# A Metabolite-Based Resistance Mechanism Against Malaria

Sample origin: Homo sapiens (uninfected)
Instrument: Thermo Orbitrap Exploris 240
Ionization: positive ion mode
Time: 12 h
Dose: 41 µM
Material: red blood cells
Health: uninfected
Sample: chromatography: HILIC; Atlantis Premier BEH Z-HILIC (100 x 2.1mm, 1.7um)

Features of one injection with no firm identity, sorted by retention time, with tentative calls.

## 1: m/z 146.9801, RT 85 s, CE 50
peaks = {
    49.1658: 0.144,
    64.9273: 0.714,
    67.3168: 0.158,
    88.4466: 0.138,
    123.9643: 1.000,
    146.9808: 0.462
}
Reads as inorganic or metal-containing ion. Estimated probability 0.80.

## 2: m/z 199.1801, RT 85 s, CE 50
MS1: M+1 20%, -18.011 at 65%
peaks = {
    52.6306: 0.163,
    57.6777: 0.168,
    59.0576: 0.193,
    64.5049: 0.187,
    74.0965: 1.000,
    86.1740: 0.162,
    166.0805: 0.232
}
C11H23N2O+; most likely C11H22N2O as [M+H]+. No structure assigned. Much of the strong signal is not assigned to this ion.

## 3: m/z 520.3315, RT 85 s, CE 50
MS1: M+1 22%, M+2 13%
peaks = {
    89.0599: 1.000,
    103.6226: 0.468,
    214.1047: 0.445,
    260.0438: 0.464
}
Best ion formula, uncertain: C22H50NO12+. This scan alone may not settle the call. Much of the strong signal is not assigned to this ion.

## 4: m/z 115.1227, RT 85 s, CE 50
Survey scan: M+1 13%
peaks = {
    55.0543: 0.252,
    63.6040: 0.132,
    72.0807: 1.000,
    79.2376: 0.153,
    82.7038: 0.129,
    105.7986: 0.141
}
C6H15N2+; most likely C6H14N2 as [M+H]+. No structure assigned. Estimated probability 0.74.
Possible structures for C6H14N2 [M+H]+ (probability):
2,4,5-trimethylimidazolidine, CC1NC(C)C(C)N1: 0.05
2-methyl-1,3-diazepane, CC1NCCCCN1: 0.04
N'-ethenylbutane-1,4-diamine, C=CNCCCCN: 0.04
2-(aziridin-1-yl)-2-methylpropan-1-amine, CC(C)(CN)N1CC1: 0.03
other: 0.84
Fragment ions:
m/z 72.0807 C4H10N+
m/z 55.0543 C4H7+

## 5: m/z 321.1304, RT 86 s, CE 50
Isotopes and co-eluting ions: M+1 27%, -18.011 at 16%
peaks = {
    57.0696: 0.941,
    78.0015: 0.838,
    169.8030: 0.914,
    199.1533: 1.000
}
Composition C12H26KO7+; not identified further. Another ion of the same compound would help confirm this.

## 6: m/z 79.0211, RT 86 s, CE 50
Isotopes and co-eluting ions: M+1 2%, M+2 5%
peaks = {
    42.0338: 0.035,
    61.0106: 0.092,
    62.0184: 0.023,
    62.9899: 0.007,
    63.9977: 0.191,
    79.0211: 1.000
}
Likely Dimethyl sulfoxide, C[S+](C)[O-] (C2H6OS, [M+H]+). Estimated probability 0.89.
Possible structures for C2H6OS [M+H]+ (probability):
Dimethyl sulfoxide, C[S+](C)[O-]: 0.89
other: 0.11
Fragment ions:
m/z 79.0211 C2H7OS+ precursor
m/z 61.0106 C2H5S+

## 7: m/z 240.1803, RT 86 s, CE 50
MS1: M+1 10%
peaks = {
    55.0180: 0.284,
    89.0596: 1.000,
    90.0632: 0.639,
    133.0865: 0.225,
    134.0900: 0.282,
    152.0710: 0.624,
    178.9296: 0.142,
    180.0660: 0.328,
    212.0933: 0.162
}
Best ion formula, uncertain: C10H26NO5+. Much of the strong signal is not assigned to this ion.

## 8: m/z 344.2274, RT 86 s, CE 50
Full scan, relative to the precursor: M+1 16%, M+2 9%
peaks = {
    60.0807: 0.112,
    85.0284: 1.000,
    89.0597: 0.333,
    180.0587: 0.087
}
Best structure, with high confidence: heptaethylene glycol, OCCOCCOCCOCCOCCOCCOCCO (C14H30O8, [M+NH4]+). Class: Organooxygen compounds. This scan alone may not settle the call. Estimated probability 0.90.
Possible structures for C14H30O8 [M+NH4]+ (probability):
heptaethylene glycol, OCCOCCOCCOCCOCCOCCOCCO: 0.90
other: 0.10
Fragment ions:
m/z 89.0597 C4H9O2+ (*CCOCCO)
m/z 85.0284 C4H5O2+

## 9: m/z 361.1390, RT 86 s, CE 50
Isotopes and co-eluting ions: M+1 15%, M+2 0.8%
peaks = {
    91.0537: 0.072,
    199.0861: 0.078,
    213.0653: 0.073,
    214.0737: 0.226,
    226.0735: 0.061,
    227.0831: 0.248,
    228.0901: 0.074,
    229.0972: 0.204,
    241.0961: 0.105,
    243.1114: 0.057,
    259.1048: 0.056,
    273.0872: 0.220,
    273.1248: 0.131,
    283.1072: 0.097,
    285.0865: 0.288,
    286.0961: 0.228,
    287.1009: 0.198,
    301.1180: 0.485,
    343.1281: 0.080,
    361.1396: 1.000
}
C18H21N2O6+; most likely C18H20N2O6 as [M+H]+. No structure assigned. Estimated probability 0.86.
Fragment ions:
m/z 361.1396 C18H21N2O6+ precursor
m/z 343.1281 C18H19N2O5+
m/z 301.1180 C16H17N2O4+
m/z 285.0865 C15H13N2O4+
m/z 283.1072 C16H15N2O3+
m/z 273.0872 C14H13N2O4+
m/z 259.1048 C11H17NO6+•
m/z 241.0961 C14H13N2O2+
m/z 229.0972 C13H13N2O2+
m/z 228.0901 C13H12N2O2+•
m/z 226.0735 C13H10N2O2+•
m/z 214.0737 C12H10N2O2+•
m/z 213.0653 C12H9N2O2+
m/z 199.0861 C12H11N2O+
m/z 91.0537 C7H7+

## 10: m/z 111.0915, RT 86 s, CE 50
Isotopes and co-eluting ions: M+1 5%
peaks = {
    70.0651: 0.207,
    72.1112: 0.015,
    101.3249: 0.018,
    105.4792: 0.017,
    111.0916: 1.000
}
Composition C6H11N2+; not identified further. This scan alone may not settle the call. Estimated probability 0.97.
Fragment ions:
m/z 111.0916 C6H11N2+ precursor
m/z 70.0651 C4H8N+

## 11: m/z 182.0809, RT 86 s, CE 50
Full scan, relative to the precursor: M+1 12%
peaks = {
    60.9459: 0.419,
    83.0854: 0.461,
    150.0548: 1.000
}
C9H12NO3+; most likely C9H11NO3 as [M+H]+. No structure assigned. Estimated probability 0.79.
Fragment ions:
m/z 150.0548 C8H8NO2+
m/z 83.0854 C6H11+

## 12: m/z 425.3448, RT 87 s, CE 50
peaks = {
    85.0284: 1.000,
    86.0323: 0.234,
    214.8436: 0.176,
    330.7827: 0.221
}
Composition C25H46NO4+; not identified further. Class: Fatty Acyls. What was isolated is the M+1 isotope of that ion. Estimated probability 0.98.

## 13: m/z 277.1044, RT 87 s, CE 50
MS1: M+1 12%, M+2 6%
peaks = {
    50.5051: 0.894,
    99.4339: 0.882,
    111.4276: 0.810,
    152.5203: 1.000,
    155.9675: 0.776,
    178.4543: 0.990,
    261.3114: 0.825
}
Composition C10H22KO6+; not identified further. Another ion of the same compound would help confirm this. Much of the strong signal is not assigned to this ion.

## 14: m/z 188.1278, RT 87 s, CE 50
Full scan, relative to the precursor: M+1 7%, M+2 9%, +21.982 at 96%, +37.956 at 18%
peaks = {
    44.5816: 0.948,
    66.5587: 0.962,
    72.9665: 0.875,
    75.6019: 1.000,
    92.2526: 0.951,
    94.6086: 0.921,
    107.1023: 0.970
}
Best ion formula, uncertain: C9H18NO3+. This scan alone may not settle the call. Much of the strong signal is not assigned to this ion.

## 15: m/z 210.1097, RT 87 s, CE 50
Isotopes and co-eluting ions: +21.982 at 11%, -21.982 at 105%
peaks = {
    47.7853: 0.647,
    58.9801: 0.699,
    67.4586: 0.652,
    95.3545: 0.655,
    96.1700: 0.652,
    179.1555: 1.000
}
Best ion formula, uncertain: C9H17NNaO3+. Another ion of the same compound would help confirm this. Much of the strong signal is not assigned to this ion.
